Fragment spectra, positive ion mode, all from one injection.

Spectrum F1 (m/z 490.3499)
121.0641:10[C8H9O+] 129.1000:11 161.0940:9 161.1311:25[C12H17+] 164.1058:10[C10H14NO+] 165.0881:11 173.1251:9 178.1210:10[C11H16NO+] 255.2093:22[C19H27+] 273.2184:68 274.2232:12 383.2907:28[C26H39O2+ (C3H9NO3 lost)] 412.3178:39 413.3216:14 430.3292:100[C27H44NO3+ (C2H4O2 lost)] 431.3313:26 472.3365:30 490.3513:44[precursor]
Call: Ion formula probably C29H48NO5+. This scan alone may not settle the call. It comes off at 288 s.
Structure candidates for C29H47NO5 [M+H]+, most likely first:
CC(=O)OC1CC2C3CCC4C(=O)C(O)CCC4(C)C3CCC2(C)C1C(C)C1NCC(C)CC1O, p=0.07
CC(=O)OC1CC(CO)CNC12OC1CC3C4CCC5CC(O)CCC5(C)C4CCC3(C)C1C2C (in silico), p=0.03
none of these, p=0.90

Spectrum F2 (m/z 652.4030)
121.0641:5[C8H9O+] 161.1309:8[C12H17+] 178.1215:5[C11H16NO+] 255.2096:34[C19H27+] 256.2121:8 273.2202:6[C19H29O+] 435.2716:15[C25H39O6+] 436.2754:5 545.3446:21[C32H49O7+ (C3H9NO3 lost)] 546.3464:7 574.3704:24[C33H52NO7+ (C2H6O3 lost)] 575.3710:11 592.3817:100[C33H54NO8+ (C2H4O2 lost)] 593.3848:35 594.3871:9 634.3915:15[C35H56NO9+ (H2O lost)] 635.3936:7 652.4017:62[precursor]
Call: C35H58NO10+; most likely C35H57NO10 as [M+H]+. No structure assigned. It comes off at 288 s.
Structure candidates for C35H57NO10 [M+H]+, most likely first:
CC(=O)OC1CC(CO)CNC12OC1CC3C4CCC5CC(OC6OC(CO)C(O)C(O)C6O)CCC5(C)C4CCC3(C)C1C2C (in silico), p=0.21
none of these, p=0.79

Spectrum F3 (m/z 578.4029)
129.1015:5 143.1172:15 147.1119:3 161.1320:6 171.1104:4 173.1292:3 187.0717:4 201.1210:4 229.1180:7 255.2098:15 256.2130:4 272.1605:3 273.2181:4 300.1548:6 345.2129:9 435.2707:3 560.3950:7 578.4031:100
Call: Ion formula probably C33H56NO7+. This scan alone may not settle the call. It comes off at 318 s.

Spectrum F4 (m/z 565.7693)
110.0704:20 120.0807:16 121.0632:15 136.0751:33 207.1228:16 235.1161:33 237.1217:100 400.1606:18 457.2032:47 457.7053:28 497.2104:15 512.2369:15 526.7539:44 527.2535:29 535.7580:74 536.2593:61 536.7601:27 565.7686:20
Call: Losses from the precursor: CH2O to 535.7580. Small ions: 120.0807 C8H10N+. Possible markers: 120.0807 (phenylalanine immonium). Formula: undetermined. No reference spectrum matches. It comes off at 288 s.

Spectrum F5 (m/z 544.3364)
110.0717:34[C5H8N3+] 120.0813:28[C8H10N+] 129.1012:20[C6H13N2O+] 133.0867:15 156.0762:86[C6H10N3O2+] 157.0795:14 175.1124:25[C12H15O+] 197.1283:15[C10H17N2O2+] 199.1490:18[C15H19+] 215.1376:14[C10H19N2O3+] 229.1516:20 429.2043:14[C23H29N2O6+ (C7H17N lost)] 437.2332:17[C27H33O5+ (C3H13N3O lost)] 481.2588:16 525.2783:14 526.3281:35[C30H44N3O5+ (H2O lost)] 527.3239:20 544.3369:100[precursor]
Call: Ion formula probably C30H46N3O6+. This scan alone may not settle the call. It comes off at 309 s.

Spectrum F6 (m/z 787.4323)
133.0849:36[C6H13O3+] 144.0744:9 177.1112:30[C8H17O4+] 243.1224:9[C12H19O5+] 287.1422:10[C21H19O+] 305.1548:10[C21H21O2+] 327.2018:10[C14H31O8+] 331.1708:8[C23H23O2+] 349.1820:10 437.2332:11 481.2615:15[C22H41O11+] 482.2682:10 525.2896:11[C24H45O12+] 569.3160:11[C26H49O13+] 784.4193:20 784.9173:25 785.4239:14 787.4299:100
Call: Ion formula probably C36H67O18+. It comes off at 313 s.
Structure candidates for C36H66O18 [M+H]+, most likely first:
C=CC(=O)OCCOCCOCCOCCOCCOCCOCCOCCOCCOCCOCCOCCOCCOCCOCCOC(=O)C=C, p=0.21
none of these, p=0.79

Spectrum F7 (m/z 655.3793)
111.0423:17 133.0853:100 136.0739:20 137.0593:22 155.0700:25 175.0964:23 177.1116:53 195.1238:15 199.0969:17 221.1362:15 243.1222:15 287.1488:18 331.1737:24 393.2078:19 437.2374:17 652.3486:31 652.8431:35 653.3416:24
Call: Formula: undetermined. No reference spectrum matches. It comes off at 296 s.

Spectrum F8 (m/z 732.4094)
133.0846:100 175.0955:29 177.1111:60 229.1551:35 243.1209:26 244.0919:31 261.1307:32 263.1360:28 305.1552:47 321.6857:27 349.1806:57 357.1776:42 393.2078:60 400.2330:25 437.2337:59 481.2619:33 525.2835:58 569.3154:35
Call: Formula candidates: C43H58NO9+ (score 0.09, explains 91%). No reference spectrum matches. It comes off at 306 s.

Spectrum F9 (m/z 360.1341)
159.0885:4 215.0222:8 217.0395:5[C11H6FN2O2+ (C7H13NO2 lost)] 230.0480:23 230.0874:4 231.0548:13 243.0564:24 244.0573:6 272.0833:6 273.0886:10[C14H13N2O4+ (C4H6FN lost)] 281.0774:6 300.0786:8[C15H11FN3O3+ (C3H8O lost)] 301.0808:9 314.1352:5 342.1236:100[C18H17FN3O3+ (H2O lost)] 343.1267:17 358.2599:4 360.1347:72[precursor]
Call: [M+H]+ of C18H18FN3O4; a weak lead is O=CN1CCN(c2cc3c(cc2F)c(=O)c(C(=O)O)cn3C2CC2)CC1 or something close to it. Likely class: Quinolines and derivatives. It comes off at 312 s.
Structure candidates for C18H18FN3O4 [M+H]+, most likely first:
O=CN1CCN(c2cc3c(cc2F)c(=O)c(C(=O)O)cn3C2CC2)CC1, p=0.27
CN1CCN(c2cc3c(cc2F)c(=O)c(C(=O)O)cn3C2CC2)CC1=O, p=0.24
O=C1CCN(c2cc3c(cc2F)c(=O)c(C(=O)O)cn3C2CC2)CCN1, p=0.09
none of these, p=0.40

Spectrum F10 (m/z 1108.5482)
145.0482:5[C6H9O4+] 163.0578:8 255.2094:10[C19H27+] 256.2096:3 259.0825:3[C11H15O7+] 273.2238:7 472.3431:4[C29H46NO4+] 1001.4886:7[C49H77O21+ (C3H9NO3 lost)] 1030.5181:9[C50H80NO21+ (C2H6O3 lost)] 1031.5275:4[C47H83O24+ (C5H3N lost)] 1032.5289:3 1048.5258:50[C50H82NO22+ (C2H4O2 lost)] 1049.5314:33 1050.5281:11 1051.5320:7[C50H83O23+ (C2H3NO lost)] 1090.5315:10[C52H84NO23+ (H2O lost)] 1091.5391:4 1108.5471:100[precursor]
Call: [M+H]+ of C52H85NO24; a weak lead is CC(=O)OC1C(C)CNC2C(C)C3C(CC4C5CCC6CC(OC7OC(CO)C(OC8OC(CO)C(O)C(OC9OCC(O)C(O)C9O)C8OC8OC(CO)C(O)C(O)C8O)C(O)C7O)CCC6(C)C5CCC43C)OC21O or something close to it. Likely class: Steroids and steroid derivatives. This scan alone may not settle the call. It comes off at 288 s.
Structure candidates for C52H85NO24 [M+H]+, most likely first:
CC(=O)OC1C(C)CNC2C(C)C3C(CC4C5CCC6CC(OC7OC(CO)C(OC8OC(CO)C(O)C(OC9OCC(O)C(O)C9O)C8OC8OC(CO)C(O)C(O)C8O)C(O)C7O)CCC6(C)C5CCC43C)OC21O, p=0.14
CC(=O)OC1CC(CO)CNC12OC1CC3C4CCC5CC(OC6OC(CO)C(OC7OC(CO)C(O)C(OC8OCC(O)C(O)C8O)C7OC7OC(CO)C(O)C(O)C7O)C(O)C6O)CCC5(C)C4CCC3(C)C1C2C (in silico), p=0.04
none of these, p=0.82

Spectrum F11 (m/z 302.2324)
119.0862:6[C9H11+ (C7H21NO4 lost)] 123.1157:8[C9H15+ (C7H17NO4 lost)] 129.0793:9 130.0700:6 135.0890:10 144.1010:29[C7H14NO2+ (C9H18O2 lost)] 153.0178:11 159.1388:22[C9H19O2+ (C7H13NO2 lost)] 165.0154:6 180.1017:14 212.0906:6 243.1577:100[C13H23O4+ (C3H9N lost)] 244.1608:18 249.0937:6 257.1928:6 285.0939:12 300.1117:9 302.2322:90[precursor]
Call: Tentatively the lipid CAR 9:0 (C16H31NO4, [M+H]+). It comes off at 336 s.

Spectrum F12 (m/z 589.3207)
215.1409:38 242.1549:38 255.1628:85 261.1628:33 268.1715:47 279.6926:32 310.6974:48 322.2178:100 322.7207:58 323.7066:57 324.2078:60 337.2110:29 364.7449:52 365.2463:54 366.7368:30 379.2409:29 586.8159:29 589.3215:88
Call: Formula: undetermined. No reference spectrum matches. It comes off at 284 s.

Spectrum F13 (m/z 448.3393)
100.0739:4 128.0685:11 161.1310:5[C12H17+] 173.1258:3 255.2092:4 273.2151:9 428.3117:8 430.3282:100[C27H44NO3+ (H2O lost)] 431.3309:37 432.3375:5
Call: Composition C27H46NO4+; not identified further. Likely class: Steroids and steroid derivatives. This scan alone may not settle the call. It comes off at 317 s.

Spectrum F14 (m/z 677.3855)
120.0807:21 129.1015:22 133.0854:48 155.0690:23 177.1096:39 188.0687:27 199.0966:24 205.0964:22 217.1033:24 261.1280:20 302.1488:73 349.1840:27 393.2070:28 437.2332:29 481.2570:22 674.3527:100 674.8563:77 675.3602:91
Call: Small ions: 120.0807 C8H10N+. Possible markers: 120.0807 (phenylalanine immonium). Formula: undetermined. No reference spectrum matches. It comes off at 295 s.

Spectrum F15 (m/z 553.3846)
100.0763:11[C5H10NO+] 120.0802:10[C8H10N+] 128.0703:31[C6H10NO2+] 145.0969:18[C6H13N2O2+] 163.1058:34 227.1432:11[C16H19O+] 227.1818:13 319.2394:15[C19H31N2O2+] 337.2527:37 338.2546:14 355.2671:13 481.3440:25[C30H45N2O3+ (H8O4 lost)] 482.3435:13[C27H48NO6+ (C3H5NO lost)] 499.3504:24[C30H47N2O4+ (3 H2O lost)] 500.3577:14[C27H50NO7+ (C3H3N lost)] 517.3635:27[C30H49N2O5+ (2 H2O lost)] 535.3737:21[C30H51N2O6+ (H2O lost)] 553.3832:100[precursor]
Call: Ion formula probably C30H53N2O7+. Likely class: Steroids and steroid derivatives. It comes off at 334 s.

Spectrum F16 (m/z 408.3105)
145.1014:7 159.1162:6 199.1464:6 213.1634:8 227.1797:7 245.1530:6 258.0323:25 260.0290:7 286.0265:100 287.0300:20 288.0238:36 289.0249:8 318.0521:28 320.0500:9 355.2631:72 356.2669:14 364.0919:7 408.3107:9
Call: Ion formula probably C24H42NO4+. Much of the strong signal is not assigned to this ion. It comes off at 328 s.

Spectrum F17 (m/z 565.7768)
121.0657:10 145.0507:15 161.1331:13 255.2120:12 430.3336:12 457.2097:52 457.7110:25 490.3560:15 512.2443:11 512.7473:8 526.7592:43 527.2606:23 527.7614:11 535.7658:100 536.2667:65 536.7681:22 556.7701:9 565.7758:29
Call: Losses from the precursor: CH2O to 535.7658. Small ions: 161.1331 C12H17+, 121.0657 C8H9O+. Formula: undetermined. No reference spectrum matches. It comes off at 286 s.

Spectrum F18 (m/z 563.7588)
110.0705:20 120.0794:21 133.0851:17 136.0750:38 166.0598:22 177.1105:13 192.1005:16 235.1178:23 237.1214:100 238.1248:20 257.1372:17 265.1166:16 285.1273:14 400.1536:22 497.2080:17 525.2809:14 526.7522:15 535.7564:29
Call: Formula: undetermined. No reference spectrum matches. It comes off at 292 s.

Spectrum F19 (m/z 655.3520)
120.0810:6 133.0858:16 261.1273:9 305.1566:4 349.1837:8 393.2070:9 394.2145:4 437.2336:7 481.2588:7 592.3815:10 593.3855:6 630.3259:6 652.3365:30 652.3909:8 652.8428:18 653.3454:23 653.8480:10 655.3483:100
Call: Small ions: 120.0810 C8H10N+. Possible markers: 120.0810 (phenylalanine immonium). Formula: undetermined. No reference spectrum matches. It comes off at 293 s.

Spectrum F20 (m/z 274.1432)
105.0694:7[C8H9+ (C8H11NO3 lost)] 112.0753:4[C6H10NO+ (C10H10O2 lost)] 115.0542:32[C9H7+ (C7H13NO3 lost)] 116.0575:4 119.0488:4[C8H7O+ (C8H13NO2 lost)] 123.0437:23[C7H7O2+ (C9H13NO lost)] 133.0637:20[C9H9O+ (C7H11NO2 lost)] 143.0484:24[C10H7O+ (C6H13NO2 lost)] 147.0435:32[C9H7O2+ (C7H13NO lost)] 148.0464:4 151.0979:11 152.1055:9[C9H14NO+ (C7H6O2 lost)] 161.0587:35[C10H9O2+ (C6H11NO lost)] 162.0622:6 171.0434:26[C11H7O2+ (C5H13NO lost)] 189.0537:100[C11H9O3+ (C5H11N lost)] 190.0573:10 274.1431:19[precursor]
Call: Tentatively O=C(C=CC=Cc1ccc(O)c(O)c1)N1CCCCC1 (C16H19NO3, [M+H]+). It comes off at 337 s.
Structure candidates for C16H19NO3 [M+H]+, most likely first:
O=C(C=CC=Cc1ccc(O)c(O)c1)N1CCCCC1, p=0.65
O=C(C=CC=Cc1cccc(O)c1O)N1CCCCC1 (in silico), p=0.03
none of these, p=0.32

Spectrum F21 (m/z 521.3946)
115.0857:66[C5H11N2O+] 116.0697:19[C5H10NO2+] 129.1002:27 147.1111:40 209.1315:22[C16H17+] 319.2409:27 329.0744:23 337.2512:100[C19H33N2O3+ (C11H20O2 lost)] 338.2542:20 451.3316:25[C29H43N2O2+ (CH10O3 lost)] 469.3430:61[C29H45N2O3+ (CH8O2 lost)] 470.3444:26 485.3691:29[C30H49N2O3+ (2 H2O lost)] 487.3513:55[C29H47N2O4+ (CH6O lost)] 503.3863:28[C30H51N2O4+ (H2O lost)] 505.3629:53[C29H49N2O5+ (CH4 lost)] 506.3663:19 521.3927:62[precursor]
Call: [M+H]+ of C30H52N2O5; probably Lys-CDCA, CC(CCC(=O)NC(CCCCN)C(=O)O)C1CCC2C3C(O)CC4CC(O)CCC4(C)C3CCC12C or a near isomer. Likely class: Steroids and steroid derivatives. It comes off at 336 s.
Structure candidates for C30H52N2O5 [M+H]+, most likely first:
Lys-CDCA, CC(CCC(=O)NC(CCCCN)C(=O)O)C1CCC2C3C(O)CC4CC(O)CCC4(C)C3CCC12C, p=0.09
Lys-HDCA, CC(CCC(=O)NC(CCCCN)C(=O)O)C1CCC2C3CC(O)C4CC(O)CCC4(C)C3CCC12C (in silico), p=0.06
none of these, p=0.85

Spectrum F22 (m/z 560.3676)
124.0834:11 136.0762:12[C8H10NO+] 151.0844:11 159.0865:9 170.0893:38 172.0987:9 246.1446:11[C10H20N3O4+] 345.1533:9 354.2164:10[C21H28N3O2+] 506.3351:57[C31H44N3O3+ (3 H2O lost)] 507.3381:25 524.3467:48[C31H46N3O4+ (2 H2O lost)] 525.3477:27 526.3420:9 542.3573:45[C31H48N3O5+ (H2O lost)] 543.3615:23 544.3650:11 560.3659:100[precursor]
Call: Ion formula probably C31H50N3O6+. It comes off at 341 s.

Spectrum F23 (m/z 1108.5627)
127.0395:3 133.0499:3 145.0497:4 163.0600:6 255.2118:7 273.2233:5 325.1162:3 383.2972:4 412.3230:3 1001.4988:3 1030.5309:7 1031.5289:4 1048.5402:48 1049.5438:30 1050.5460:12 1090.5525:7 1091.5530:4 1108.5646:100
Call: Losses from the precursor: H2O to 1090.5525, C2H4O2 to 1048.5402. Formula: undetermined. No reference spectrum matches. It comes off at 287 s.

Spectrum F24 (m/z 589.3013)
117.0668:6[C4H9N2O2+] 129.1031:8[C6H13N2O+] 152.0784:6 180.1030:4[C10H14NO2+] 185.0910:5[C8H13N2O3+] 213.1633:5[C16H21+] 244.1644:5[C11H22N3O3+] 283.1346:4 301.1589:6[C22H21O+] 315.1590:5 340.1807:5[C23H22N3+] 343.1648:100[C19H23N2O4+] 344.1681:16 456.3044:5[C30H38N3O+ (C3H3NO5 lost)] 464.2139:13[C26H30N3O5+ (C7H11NO lost)] 465.2247:6[C28H33O6+ (C5H8N4 lost)] 467.2455:8 589.2983:15[precursor]
Call: C33H41N4O6+; most likely C33H40N4O6 as [M+H]+. No structure assigned. Likely class: Tetrapyrroles and derivatives. It comes off at 335 s.
Structure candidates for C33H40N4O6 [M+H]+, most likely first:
C=CC1=C(C)C(CC2=NC(=Cc3[nH]c(CC4NC(=O)C(C)=C4CC)c(C)c3CCC(=O)O)C(CCC(=O)O)=C2C)NC1=O, p=0.40
CCC1=C(C)C(=Cc2[nH]c(Cc3[nH]c(C=C4NC(=O)C(C)=C4CC)c(C)c3CCC(=O)O)c(CCC(=O)O)c2C)NC1=O, p=0.12
C=CC1=C(C)C(=O)NC1CC1=NC(=Cc2[nH]c(CC3NC(=O)C(CC)=C3C)c(C)c2CCC(=O)O)C(CCC(=O)O)=C1C, p=0.06
none of these, p=0.42

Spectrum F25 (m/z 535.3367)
129.0658:30[C5H9N2O2+] 130.0504:75[C5H8NO3+] 143.1166:43[C7H15N2O+] 147.0745:94 209.1342:29 217.1178:28[C9H17N2O4+] 229.1196:28[C10H17N2O4+] 253.1591:30[C18H21O+] 317.2269:56 335.2362:100 353.2445:88 354.2505:34 370.2738:28[C24H36NO2+ (C5H11NO5 lost)] 454.2927:25[C28H40NO4+ (CH7NO3 lost)] 472.3096:30 499.3156:24[C29H43N2O5+ (2 H2O lost)] 500.2982:23[C29H42NO6+ (H2O + NH3 lost)] 517.3293:32[C29H45N2O6+ (H2O lost)]
Call: C29H47N2O7+; most likely C29H46N2O7 as [M+H]+. No structure assigned. Likely class: Steroids and steroid derivatives. It comes off at 335 s.

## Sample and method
The study covers: Homo sapiens, Rattus norvegicus
Mass spectrometer: maXis
Preparation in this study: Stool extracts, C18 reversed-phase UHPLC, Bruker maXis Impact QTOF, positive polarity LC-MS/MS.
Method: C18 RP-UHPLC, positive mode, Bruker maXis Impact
Material: stool
Project: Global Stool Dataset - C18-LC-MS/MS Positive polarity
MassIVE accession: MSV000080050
